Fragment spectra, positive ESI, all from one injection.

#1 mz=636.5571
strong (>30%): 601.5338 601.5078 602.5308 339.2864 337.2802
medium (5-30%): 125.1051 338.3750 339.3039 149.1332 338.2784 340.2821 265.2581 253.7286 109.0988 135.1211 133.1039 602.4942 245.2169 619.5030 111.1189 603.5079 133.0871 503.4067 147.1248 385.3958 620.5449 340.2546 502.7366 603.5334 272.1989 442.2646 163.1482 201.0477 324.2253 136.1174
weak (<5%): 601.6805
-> Ion formula probably C39H74NO5+. Elutes at 329 s. Energy setting: 20.

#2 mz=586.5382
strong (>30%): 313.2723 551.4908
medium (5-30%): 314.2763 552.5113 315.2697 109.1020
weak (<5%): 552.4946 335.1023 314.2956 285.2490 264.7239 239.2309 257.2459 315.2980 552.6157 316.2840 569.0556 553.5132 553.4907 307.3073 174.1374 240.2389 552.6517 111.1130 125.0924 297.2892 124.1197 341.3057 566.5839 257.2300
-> Ion formula C35H72NO5+; adduct and structure open. Likely class: Glycerolipids. This scan alone may not settle the call. Elutes at 329 s. Energy setting: 20.

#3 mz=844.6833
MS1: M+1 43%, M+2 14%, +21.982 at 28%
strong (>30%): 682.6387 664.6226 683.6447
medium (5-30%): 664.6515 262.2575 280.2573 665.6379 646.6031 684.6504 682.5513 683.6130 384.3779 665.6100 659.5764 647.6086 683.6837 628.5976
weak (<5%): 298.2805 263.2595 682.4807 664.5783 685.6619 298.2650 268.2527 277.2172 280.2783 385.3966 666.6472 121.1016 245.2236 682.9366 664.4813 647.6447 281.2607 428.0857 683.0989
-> Losses from the precursor: C6H12O6 to 664.6226. C48H94NO10+; most likely C48H93NO10 as [M+H]+. No structure assigned. Likely class: Sphingolipids. Elutes at 329 s. Energy setting: 20.

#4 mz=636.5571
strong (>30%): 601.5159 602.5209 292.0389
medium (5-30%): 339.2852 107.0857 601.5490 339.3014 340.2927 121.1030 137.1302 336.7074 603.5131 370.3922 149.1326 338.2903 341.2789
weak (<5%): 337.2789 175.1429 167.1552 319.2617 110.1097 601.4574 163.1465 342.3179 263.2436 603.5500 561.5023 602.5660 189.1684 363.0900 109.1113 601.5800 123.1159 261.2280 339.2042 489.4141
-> C39H74NO5+; most likely C39H70O5 as [M+NH4]+. No structure assigned. Elutes at 329 s. Energy setting: 20.

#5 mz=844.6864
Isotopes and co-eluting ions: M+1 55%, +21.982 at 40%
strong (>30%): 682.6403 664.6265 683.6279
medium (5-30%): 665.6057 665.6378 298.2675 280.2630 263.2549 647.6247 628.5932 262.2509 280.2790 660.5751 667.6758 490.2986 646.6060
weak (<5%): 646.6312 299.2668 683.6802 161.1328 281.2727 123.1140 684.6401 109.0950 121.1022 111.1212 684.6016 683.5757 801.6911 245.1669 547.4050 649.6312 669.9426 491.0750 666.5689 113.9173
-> Losses from the precursor: C6H10O5 to 682.6403, C6H12O6 to 664.6265. Ion formula C48H94NO10+; adduct and structure open. Elutes at 330 s. Energy setting: 20.

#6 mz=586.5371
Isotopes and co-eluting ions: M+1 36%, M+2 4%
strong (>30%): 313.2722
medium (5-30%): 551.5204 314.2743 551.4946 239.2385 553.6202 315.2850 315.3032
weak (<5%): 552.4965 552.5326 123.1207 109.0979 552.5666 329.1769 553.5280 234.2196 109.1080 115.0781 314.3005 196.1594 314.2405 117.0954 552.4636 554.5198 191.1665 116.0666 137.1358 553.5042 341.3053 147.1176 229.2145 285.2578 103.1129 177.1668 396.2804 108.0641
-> Ion formula probably C35H72NO5+. Elutes at 330 s. Energy setting: 20.

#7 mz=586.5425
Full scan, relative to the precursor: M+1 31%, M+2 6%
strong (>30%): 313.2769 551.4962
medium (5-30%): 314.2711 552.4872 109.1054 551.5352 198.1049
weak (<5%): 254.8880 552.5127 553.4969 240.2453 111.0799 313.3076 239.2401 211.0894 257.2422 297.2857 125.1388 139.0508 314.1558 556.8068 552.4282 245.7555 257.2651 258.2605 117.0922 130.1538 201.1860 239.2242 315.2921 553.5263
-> Ion formula C35H72NO5+; adduct and structure open. Likely class: Glycerolipids. This scan alone may not settle the call. Elutes at 332 s. Energy setting: 20.

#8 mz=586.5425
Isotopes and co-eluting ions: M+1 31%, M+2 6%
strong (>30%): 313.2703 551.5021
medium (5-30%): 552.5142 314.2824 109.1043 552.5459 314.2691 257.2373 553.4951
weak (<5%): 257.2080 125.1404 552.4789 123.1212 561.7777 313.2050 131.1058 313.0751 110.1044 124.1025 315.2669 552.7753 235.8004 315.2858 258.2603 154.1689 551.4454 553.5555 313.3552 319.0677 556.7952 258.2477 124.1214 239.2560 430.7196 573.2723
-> Ion formula C35H72NO5+; adduct and structure open. This scan alone may not settle the call. Much of the strong signal is not assigned to this ion. Elutes at 332 s. Energy setting: 20.

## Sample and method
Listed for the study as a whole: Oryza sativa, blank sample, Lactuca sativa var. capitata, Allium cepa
MS platform: Waters Xevo G2 Q-Tof
Sample: bio material: MAFF:JP71261; cultivar: Jarjan; tissue: caryopsis
Study: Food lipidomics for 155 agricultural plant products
